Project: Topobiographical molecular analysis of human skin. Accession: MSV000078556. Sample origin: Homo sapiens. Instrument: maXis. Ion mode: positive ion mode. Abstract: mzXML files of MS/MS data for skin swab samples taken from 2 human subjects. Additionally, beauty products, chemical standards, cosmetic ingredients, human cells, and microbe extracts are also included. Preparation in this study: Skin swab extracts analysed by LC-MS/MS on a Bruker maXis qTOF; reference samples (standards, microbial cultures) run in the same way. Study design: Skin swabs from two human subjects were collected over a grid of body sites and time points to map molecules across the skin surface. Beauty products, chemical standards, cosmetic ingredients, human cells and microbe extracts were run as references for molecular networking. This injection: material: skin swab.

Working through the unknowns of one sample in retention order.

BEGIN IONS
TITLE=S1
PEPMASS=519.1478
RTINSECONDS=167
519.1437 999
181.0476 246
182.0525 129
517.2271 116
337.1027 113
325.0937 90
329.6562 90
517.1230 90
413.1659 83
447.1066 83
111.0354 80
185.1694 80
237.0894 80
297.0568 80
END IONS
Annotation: Ion formula probably C23H28NaO12+. Another ion of the same compound would help confirm this.

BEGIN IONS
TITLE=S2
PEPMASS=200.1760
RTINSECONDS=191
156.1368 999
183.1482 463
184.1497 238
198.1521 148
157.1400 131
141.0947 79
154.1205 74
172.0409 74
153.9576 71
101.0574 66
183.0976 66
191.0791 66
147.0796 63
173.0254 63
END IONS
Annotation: Ion formula probably C10H22N3O+. Another ion of the same compound would help confirm this.
Peaks:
154.1205 = C9H16NO+ loss of CH6N2
156.1368 = C9H18NO+ loss of CH4N2
183.1482 = C10H19N2O+ loss of NH3

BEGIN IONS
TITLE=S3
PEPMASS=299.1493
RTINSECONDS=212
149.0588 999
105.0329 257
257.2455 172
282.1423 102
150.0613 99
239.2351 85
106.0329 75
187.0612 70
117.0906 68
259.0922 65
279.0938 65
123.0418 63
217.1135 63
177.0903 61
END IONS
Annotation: Ion formula probably C15H23O6+.
Peaks:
105.0329 = C7H5O+
117.0906 = C6H13O2+
123.0418 = C7H7O2+
149.0588 = C9H9O2+
187.0612 = C8H11O5+
Chance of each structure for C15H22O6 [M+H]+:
2-[2-[2-(2-hydroxyethoxy)ethoxy]ethoxy]ethyl benzoate, O=C(OCCOCCOCCOCCO)c1ccccc1, p=0.48
not listed, p=0.52

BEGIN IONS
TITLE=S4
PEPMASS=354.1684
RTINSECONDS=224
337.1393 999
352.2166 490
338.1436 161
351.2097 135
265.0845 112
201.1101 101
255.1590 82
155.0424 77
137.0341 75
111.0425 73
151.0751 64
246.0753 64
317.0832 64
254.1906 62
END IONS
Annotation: Ion formula probably C19H25NNaO4+. Another ion of the same compound would help confirm this.
Peaks:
151.0751 = C9H11O2+
246.0753 = C13H12NO4+
255.1590 = C14H23O4+ loss of C5H2NNa
337.1393 = C19H22NaO4+ loss of NH3

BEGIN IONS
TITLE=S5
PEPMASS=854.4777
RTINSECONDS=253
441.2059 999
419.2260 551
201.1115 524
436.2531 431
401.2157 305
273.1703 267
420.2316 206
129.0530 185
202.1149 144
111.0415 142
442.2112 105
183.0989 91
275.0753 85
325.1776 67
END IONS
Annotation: Tentatively (AA-BD)2 linear, O=C(O)CCCCC(=O)OCCCCOC(=O)CCCCC(=O)OCCCCO or a related isomer (C20H34O9, [2M+NH4]+). Another ion of the same compound would help confirm this.
Peaks:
111.0415 = C6H7O2+
129.0530 = C6H9O3+
183.0989 = C10H15O3+
201.1115 = C10H17O4+
273.1703 = C14H25O5+
275.0753 = C11H15O8+
325.1776 = C21H25O3+
401.2157 = C20H33O8+
419.2260 = C20H35O9+
436.2531 = C20H38NO9+

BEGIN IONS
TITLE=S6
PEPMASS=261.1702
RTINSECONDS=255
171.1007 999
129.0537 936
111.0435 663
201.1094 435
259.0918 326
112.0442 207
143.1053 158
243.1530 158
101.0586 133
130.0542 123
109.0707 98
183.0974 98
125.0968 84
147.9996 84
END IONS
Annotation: Likely formula C13H24O5 ([M+H]+, ion C13H25O5+).
Peaks:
101.0586 = C5H9O2+
111.0435 = C6H7O2+
125.0968 = C8H13O+
129.0537 = C6H9O3+
143.1053 = C8H15O2+
171.1007 = C9H15O3+ loss of C4H10O2
201.1094 = C10H17O4+ loss of C3H8O
Chance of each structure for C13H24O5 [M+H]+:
6-(7-hydroxyheptoxy)-6-oxohexanoic acid, O=C(O)CCCCC(=O)OCCCCCCCO, p=0.44
6-(5-hydroxyheptoxy)-6-oxohexanoic acid, CCC(O)CCCCOC(=O)CCCCC(=O)O, p=0.04
6-(6-hydroxyheptoxy)-6-oxohexanoic acid, CC(O)CCCCCOC(=O)CCCCC(=O)O, p=0.04
not listed, p=0.48

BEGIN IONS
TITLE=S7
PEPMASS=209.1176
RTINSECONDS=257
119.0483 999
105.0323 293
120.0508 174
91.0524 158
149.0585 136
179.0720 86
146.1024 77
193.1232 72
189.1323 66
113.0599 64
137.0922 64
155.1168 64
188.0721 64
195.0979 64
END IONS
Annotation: Ion formula probably C12H17O3+.
Peaks:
91.0524 = C7H7+
105.0323 = C7H5O+
113.0599 = C6H9O2+ loss of C6H8O
119.0483 = C8H7O+ loss of C4H10O2
149.0585 = C9H9O2+ loss of C3H8O
Chance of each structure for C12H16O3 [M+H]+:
Isoelemicin, CC=Cc1cc(OC)c(OC)c(OC)c1, p=0.11
not listed, p=0.89

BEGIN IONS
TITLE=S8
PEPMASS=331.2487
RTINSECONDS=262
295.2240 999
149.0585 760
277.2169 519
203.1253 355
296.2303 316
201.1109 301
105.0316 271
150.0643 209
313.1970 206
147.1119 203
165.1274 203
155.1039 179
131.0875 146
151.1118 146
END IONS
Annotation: Ion formula probably C18H35O5+. Class: Fatty Acyls.
Peaks:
105.0316 = C7H5O+
149.0585 = C9H9O2+
151.1118 = C10H15O+
155.1039 = C9H15O2+
165.1274 = C11H17O+
201.1109 = C10H17O4+
203.1253 = C10H19O4+
277.2169 = C18H29O2+ loss of 3 H2O
295.2240 = C18H31O3+ loss of 2 H2O

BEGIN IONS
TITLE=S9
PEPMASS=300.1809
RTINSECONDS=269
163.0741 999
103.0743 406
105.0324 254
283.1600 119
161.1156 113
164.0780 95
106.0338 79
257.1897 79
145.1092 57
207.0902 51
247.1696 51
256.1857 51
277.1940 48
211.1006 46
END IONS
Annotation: Ion formula probably C15H26NO5+.
Peaks:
103.0743 = C5H11O2+
105.0324 = C7H5O+
161.1156 = C8H17O3+
163.0741 = C10H11O2+

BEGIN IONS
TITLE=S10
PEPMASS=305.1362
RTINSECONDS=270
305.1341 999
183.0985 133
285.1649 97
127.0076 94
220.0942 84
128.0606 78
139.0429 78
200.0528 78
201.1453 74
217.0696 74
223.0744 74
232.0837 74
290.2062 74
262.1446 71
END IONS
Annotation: Ion formula probably C15H22NaO5+.

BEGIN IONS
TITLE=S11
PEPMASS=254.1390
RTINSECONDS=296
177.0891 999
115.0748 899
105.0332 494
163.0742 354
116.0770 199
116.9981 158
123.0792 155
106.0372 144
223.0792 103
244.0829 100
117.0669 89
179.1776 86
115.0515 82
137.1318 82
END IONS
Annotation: Ion formula probably C13H20NO4+.
Peaks:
105.0332 = C7H5O+
115.0748 = C6H11O2+
123.0792 = C8H11O+
137.1318 = C10H17+
163.0742 = C10H11O2+ loss of C3H9NO2

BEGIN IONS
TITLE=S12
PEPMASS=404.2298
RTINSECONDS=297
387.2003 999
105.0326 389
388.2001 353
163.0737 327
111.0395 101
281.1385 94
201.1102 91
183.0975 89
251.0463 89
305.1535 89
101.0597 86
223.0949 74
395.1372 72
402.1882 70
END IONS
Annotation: Ion formula probably C20H30N5O4+.
Peaks:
101.0597 = C5H9O2+
105.0326 = C7H5O+
163.0737 = C10H11O2+
223.0949 = C12H15O4+
387.2003 = C20H27N4O4+ loss of NH3
388.2001 = C19H26N5O4+ loss of CH4

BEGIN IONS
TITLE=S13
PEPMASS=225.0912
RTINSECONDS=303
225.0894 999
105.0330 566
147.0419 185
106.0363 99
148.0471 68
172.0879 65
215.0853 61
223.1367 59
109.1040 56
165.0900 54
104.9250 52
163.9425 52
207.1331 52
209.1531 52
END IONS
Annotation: Ion formula probably C15H13O2+.
Peaks:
105.0330 = C7H5O+
147.0419 = C9H7O2+ loss of C6H6
225.0894 = precursor
Chance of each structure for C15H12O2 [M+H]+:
4-Hydroxychalcone, O=C(C=Cc1ccc(O)cc1)c1ccccc1, p=0.32
not listed, p=0.68

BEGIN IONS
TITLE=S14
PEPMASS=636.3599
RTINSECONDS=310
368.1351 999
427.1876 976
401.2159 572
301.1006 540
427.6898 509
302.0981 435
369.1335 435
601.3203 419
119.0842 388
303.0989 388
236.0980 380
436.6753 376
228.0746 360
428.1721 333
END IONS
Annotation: Composition C30H54NO13+; not identified further. A better scan would help confirm this.
Peaks:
119.0842 = C9H11+
301.1006 = C24H13+
303.0989 = C20H15O3+
369.1335 = C14H25O11+
401.2159 = C20H33O8+
428.1721 = C16H30NO12+
601.3203 = C30H49O12+ loss of H2O + NH3

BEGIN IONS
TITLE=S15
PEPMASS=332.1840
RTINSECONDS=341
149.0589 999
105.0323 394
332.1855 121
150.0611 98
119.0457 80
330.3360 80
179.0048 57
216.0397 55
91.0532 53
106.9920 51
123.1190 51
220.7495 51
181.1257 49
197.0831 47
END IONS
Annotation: Ion formula probably C19H26NO4+.
Peaks:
91.0532 = C7H7+
105.0323 = C7H5O+
149.0589 = C9H9O2+
332.1855 = precursor
